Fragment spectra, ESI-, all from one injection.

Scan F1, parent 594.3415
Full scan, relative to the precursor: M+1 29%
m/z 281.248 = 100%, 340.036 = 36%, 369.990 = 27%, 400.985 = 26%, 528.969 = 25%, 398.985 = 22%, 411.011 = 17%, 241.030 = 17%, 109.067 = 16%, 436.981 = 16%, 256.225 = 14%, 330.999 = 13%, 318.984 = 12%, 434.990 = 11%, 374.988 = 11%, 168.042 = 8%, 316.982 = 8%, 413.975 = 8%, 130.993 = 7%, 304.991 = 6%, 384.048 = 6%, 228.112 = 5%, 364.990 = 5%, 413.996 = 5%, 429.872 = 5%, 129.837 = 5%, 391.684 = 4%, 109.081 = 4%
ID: A weak lead: PE 22:1, C27H52NO8P, [M+HCOO]-. Much of the strong signal is not assigned to this ion. Elutes at 301 s. Collision energy 40.

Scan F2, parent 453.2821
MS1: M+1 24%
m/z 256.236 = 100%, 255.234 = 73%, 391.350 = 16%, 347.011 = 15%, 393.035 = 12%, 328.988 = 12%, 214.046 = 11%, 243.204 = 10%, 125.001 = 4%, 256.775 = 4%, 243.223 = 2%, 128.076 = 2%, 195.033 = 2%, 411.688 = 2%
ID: Ion formula C21H43NO7P-; adduct and structure open. The selected precursor is its M+1 isotope peak. Elutes at 298 s. Collision energy 20.

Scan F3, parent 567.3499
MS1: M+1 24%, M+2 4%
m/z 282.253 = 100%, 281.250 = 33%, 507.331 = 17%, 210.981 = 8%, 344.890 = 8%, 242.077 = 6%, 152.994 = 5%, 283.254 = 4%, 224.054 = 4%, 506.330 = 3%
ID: Ion formula C27H53NO9P-; adduct and structure open. The selected precursor is its M+1 isotope peak. Elutes at 294 s. Collision energy 20.

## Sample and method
Acquired on: Agilent 6560 Ion Mobility
Run type: pooled QC
Method: negative mode, DDA, reversed phase lipidomics
This injection: material: Kidney; chromatography: Reversed phase; Thermo Hypersil GOLD aQ (100 x 2.1mm,1.9um)
Title: Hypertonic stress promotes intracellular lipid accumulation via glutamine anaplerosis
